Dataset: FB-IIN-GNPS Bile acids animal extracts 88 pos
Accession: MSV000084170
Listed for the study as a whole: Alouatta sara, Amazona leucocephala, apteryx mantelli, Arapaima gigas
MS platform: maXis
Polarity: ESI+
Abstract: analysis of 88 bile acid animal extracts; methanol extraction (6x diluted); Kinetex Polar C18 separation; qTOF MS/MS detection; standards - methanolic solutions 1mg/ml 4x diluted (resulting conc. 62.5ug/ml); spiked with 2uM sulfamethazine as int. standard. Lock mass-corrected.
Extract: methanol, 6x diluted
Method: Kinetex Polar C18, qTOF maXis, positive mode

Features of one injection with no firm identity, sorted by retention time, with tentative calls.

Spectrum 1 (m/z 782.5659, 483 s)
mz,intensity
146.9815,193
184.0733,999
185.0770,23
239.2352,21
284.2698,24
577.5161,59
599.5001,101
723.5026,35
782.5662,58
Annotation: Tentative composition C42H82NNaO8P+.
Assigned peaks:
782.5662 precursor
599.5001 C37H68NaO4+
577.5161 C35H70NaO4+
146.9815 C2H5NaO4P+

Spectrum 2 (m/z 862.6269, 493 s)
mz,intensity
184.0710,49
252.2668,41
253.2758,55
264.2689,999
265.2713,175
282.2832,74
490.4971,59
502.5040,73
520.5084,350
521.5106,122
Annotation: Tentative composition C46H88NO13+. This spectrum alone may not be enough to confirm it.
Assigned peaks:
520.5084 C34H66NO2+
264.2689 C18H34N+

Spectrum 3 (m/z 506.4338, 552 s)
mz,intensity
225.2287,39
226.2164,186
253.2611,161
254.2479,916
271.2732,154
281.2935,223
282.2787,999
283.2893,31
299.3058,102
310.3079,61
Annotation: Formula candidates: C35H56NO+ 0.27; C28H61NO4P+ 0.13.

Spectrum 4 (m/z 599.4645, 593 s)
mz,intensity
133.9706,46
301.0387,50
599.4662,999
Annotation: Tentative composition C36H64NaO5+. Another ion of the same compound would help confirm this.

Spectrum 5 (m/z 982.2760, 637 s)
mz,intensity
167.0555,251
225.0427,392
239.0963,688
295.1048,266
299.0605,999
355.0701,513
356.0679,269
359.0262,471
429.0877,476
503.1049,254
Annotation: Likely siloxane background ion.

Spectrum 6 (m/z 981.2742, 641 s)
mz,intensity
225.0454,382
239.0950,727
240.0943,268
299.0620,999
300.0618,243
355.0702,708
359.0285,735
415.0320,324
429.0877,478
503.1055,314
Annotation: Likely siloxane background ion.
